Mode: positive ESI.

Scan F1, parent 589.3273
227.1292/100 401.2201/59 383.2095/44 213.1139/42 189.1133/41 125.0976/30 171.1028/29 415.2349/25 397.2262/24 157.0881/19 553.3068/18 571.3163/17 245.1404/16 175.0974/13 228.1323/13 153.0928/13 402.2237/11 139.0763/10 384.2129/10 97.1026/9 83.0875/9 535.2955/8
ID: Ion formula probably C29H49O12+. This ion alone may not settle the call. Retention time: 338 s.
Peak formulas, by exact mass: 83.0875 = C6H11+; 97.1026 = C7H13+; 125.0976 = C8H13O+; 139.0763 = C8H11O2+; 153.0928 = C9H13O2+; 157.0881 = C8H13O3+; 171.1028 = C9H15O3+; 175.0974 = C8H15O4+; 189.1133 = C9H17O4+; 213.1139 = C11H17O4+; 227.1292 = C12H19O4+; 245.1404 = C12H21O5+; 383.2095 = C20H31O7+; 397.2262 = C21H33O7+; 401.2201 = C20H33O8+; 415.2349 = C21H35O8+; 535.2955 = C29H43O9+ (loss of 3 H2O); 553.3068 = C29H45O10+ (loss of 2 H2O); 571.3163 = C29H47O11+ (loss of H2O)

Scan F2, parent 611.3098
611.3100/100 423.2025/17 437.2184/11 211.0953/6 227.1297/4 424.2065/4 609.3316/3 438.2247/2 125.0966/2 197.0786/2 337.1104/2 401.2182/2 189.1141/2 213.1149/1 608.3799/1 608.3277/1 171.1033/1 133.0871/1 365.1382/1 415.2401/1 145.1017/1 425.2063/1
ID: Ion formula probably C29H48NaO12+. Retention time: 338 s.
Peak formulas, by exact mass: 125.0966 = C8H13O+; 133.0871 = C6H13O3+; 145.1017 = C11H13+; 171.1033 = C9H15O3+; 189.1141 = C9H17O4+; 197.0786 = C8H14NaO4+; 213.1149 = C11H17O4+; 227.1297 = C12H19O4+; 365.1382 = C13H26NaO10+; 611.3100 = C29H48NaO12+ precursor

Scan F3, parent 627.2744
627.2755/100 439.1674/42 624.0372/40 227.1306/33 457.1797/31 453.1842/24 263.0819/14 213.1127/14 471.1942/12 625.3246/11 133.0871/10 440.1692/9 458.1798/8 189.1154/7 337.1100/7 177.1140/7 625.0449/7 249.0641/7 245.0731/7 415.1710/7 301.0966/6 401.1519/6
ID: Ion formula probably C29H48KO12+. This ion alone may not settle the call. Retention time: 339 s.
Peak formulas, by exact mass: 133.0871 = C6H13O3+; 177.1140 = C8H17O4+; 213.1127 = C11H17O4+; 227.1306 = C12H19O4+; 245.0731 = C16H14K+; 263.0819 = C16H16KO+; 301.0966 = C19H18KO+; 415.1710 = C18H32KO8+; 453.1842 = C21H34KO8+; 457.1797 = C20H34KO9+; 627.2755 = C29H48KO12+ precursor

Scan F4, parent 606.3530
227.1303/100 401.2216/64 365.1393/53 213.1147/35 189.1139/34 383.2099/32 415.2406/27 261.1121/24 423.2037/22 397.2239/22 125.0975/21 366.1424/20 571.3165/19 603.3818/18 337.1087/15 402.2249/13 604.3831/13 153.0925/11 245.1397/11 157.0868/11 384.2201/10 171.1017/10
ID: Ion formula probably C29H52NO12+. Retention time: 339 s.
Peak formulas, by exact mass: 125.0975 = C8H13O+; 153.0925 = C9H13O2+; 157.0868 = C8H13O3+; 171.1017 = C9H15O3+; 189.1139 = C9H17O4+; 245.1397 = C12H21O5+; 261.1121 = C15H17O4+; 383.2099 = C20H31O7+; 384.2201 = C16H34NO9+; 397.2239 = C21H33O7+; 401.2216 = C20H33O8+; 571.3165 = C29H47O11+ (loss of H2O + NH3)

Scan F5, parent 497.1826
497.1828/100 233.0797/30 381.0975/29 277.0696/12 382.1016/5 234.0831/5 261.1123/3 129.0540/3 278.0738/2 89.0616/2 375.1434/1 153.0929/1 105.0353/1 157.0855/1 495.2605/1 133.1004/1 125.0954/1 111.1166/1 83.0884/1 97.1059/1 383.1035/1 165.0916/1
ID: Ion C25H30NaO9+, likely [M+Na]+ of C25H30O9; structure open. Retention time: 341 s.
Peak formulas, by exact mass: 89.0616 = C4H9O2+; 105.0353 = C7H5O+; 153.0929 = C9H13O2+; 381.0975 = C19H18NaO7+; 497.1828 = C25H30NaO9+ precursor

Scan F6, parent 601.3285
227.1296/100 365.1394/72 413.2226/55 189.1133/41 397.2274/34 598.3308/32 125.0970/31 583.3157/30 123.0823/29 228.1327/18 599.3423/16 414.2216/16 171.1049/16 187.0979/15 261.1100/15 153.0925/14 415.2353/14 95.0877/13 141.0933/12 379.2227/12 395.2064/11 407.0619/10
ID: Ion C30H49O12+, likely [M+H]+ of C30H48O12; structure open. This scan alone may not settle the call. Retention time: 342 s.
Peak formulas, by exact mass: 123.0823 = C8H11O+; 125.0970 = C8H13O+; 153.0925 = C9H13O2+; 187.0979 = C9H15O4+; 189.1133 = C9H17O4+; 227.1296 = C12H19O4+; 261.1100 = C15H17O4+; 395.2064 = C21H31O7+; 397.2274 = C21H33O7+; 413.2226 = C21H33O8+; 415.2353 = C21H35O8+; 583.3157 = C30H47O11+ (loss of H2O)

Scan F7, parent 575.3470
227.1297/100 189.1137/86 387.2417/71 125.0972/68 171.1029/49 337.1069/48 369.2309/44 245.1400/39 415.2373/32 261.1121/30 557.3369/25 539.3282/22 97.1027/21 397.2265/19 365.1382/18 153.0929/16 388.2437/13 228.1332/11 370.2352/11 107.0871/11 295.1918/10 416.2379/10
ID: Ion formula probably C29H51O11+. Retention time: 343 s.
Peak formulas, by exact mass: 97.1027 = C7H13+; 107.0871 = C8H11+; 125.0972 = C8H13O+; 153.0929 = C9H13O2+; 171.1029 = C9H15O3+; 189.1137 = C9H17O4+; 227.1297 = C12H19O4+; 245.1400 = C12H21O5+; 261.1121 = C15H17O4+; 295.1918 = C17H27O4+; 369.2309 = C20H33O6+; 387.2417 = C20H35O7+; 397.2265 = C21H33O7+; 415.2373 = C21H35O8+; 539.3282 = C29H47O9+ (loss of 2 H2O); 557.3369 = C29H49O10+ (loss of H2O)

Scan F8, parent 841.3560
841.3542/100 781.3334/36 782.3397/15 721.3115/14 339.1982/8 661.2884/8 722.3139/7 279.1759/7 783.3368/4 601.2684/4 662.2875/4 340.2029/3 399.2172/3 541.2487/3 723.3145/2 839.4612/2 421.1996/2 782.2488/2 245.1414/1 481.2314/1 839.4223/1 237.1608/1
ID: Neutral losses: C2H4O2 to 781.3334, C6H12O6 to 661.2884. No confident formula. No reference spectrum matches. Retention time: 343 s.

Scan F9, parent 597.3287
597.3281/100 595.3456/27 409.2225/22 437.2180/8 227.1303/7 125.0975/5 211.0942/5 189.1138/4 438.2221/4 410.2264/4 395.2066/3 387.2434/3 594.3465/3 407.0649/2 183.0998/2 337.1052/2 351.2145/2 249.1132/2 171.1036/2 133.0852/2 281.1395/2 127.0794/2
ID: Ion formula C29H50NaO11+; adduct and structure open. This scan alone may not settle the call. Retention time: 345 s.
Peak formulas, by exact mass: 125.0975 = C8H13O+; 133.0852 = C6H13O3+; 171.1036 = C9H15O3+; 189.1138 = C9H17O4+; 211.0942 = C9H16NaO4+; 227.1303 = C12H19O4+; 249.1132 = C14H17O4+; 437.2180 = C21H34NaO8+; 597.3281 = C29H50NaO11+ precursor

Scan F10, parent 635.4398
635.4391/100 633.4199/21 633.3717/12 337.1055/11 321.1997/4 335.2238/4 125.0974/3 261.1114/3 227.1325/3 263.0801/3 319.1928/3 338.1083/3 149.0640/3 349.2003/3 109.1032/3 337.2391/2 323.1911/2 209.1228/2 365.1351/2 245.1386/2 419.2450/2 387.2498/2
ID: Low-mass fragments fit 109.1032 C8H13+. No confident formula. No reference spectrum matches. Retention time: 347 s.

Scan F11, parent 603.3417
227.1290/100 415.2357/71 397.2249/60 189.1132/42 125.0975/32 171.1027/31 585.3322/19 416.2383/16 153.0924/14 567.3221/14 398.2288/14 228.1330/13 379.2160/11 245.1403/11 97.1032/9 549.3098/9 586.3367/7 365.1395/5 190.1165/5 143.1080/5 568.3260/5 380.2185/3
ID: Ion formula probably C30H51O12+. Retention time: 348 s.
Peak formulas, by exact mass: 97.1032 = C7H13+; 125.0975 = C8H13O+; 143.1080 = C8H15O2+; 153.0924 = C9H13O2+; 171.1027 = C9H15O3+; 189.1132 = C9H17O4+; 227.1290 = C12H19O4+; 245.1403 = C12H21O5+; 379.2160 = C21H31O6+; 397.2249 = C21H33O7+; 415.2357 = C21H35O8+; 549.3098 = C30H45O9+ (loss of 3 H2O); 567.3221 = C30H47O10+ (loss of 2 H2O); 585.3322 = C30H49O11+ (loss of H2O)

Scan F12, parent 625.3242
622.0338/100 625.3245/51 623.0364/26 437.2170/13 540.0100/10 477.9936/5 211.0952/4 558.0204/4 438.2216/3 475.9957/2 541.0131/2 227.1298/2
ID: Ion formula probably C30H50NaO12+. This scan alone may not settle the call. Much of the strong signal is not assigned to this ion. Retention time: 349 s.

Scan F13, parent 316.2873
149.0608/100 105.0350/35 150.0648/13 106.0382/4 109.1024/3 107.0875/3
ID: Ion formula probably C18H38NO3+. Retention time: 349 s.

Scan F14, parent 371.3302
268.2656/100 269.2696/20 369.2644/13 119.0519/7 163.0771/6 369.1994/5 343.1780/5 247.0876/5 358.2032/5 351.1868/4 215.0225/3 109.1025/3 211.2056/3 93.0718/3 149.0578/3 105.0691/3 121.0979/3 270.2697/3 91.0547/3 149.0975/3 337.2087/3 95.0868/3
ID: Ion formula probably C21H43N2O3+. Retention time: 352 s.
Peak formulas, by exact mass: 163.0771 = C10H11O2+; 268.2656 = C17H34NO+

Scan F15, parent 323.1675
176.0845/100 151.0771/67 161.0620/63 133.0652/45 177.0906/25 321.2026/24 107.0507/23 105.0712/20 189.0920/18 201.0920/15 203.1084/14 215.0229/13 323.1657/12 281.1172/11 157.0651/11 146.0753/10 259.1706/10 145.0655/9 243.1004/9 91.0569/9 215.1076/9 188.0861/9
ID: Ion formula probably C21H23O3+. This scan alone may not settle the call. Retention time: 353 s.
Peak formulas, by exact mass: 105.0712 = C8H9+; 107.0507 = C7H7O+; 133.0652 = C9H9O+; 145.0655 = C10H9O+; 151.0771 = C9H11O2+; 157.0651 = C11H9O+; 189.0920 = C12H13O2+; 201.0920 = C13H13O2+; 203.1084 = C13H15O2+; 215.1076 = C14H15O2+; 243.1004 = C15H15O3+ (loss of C6H8); 281.1172 = C18H17O3+ (loss of C3H6); 323.1657 = C21H23O3+ precursor

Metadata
Source: Homo sapiens
Mass spectrometer: maXis
Study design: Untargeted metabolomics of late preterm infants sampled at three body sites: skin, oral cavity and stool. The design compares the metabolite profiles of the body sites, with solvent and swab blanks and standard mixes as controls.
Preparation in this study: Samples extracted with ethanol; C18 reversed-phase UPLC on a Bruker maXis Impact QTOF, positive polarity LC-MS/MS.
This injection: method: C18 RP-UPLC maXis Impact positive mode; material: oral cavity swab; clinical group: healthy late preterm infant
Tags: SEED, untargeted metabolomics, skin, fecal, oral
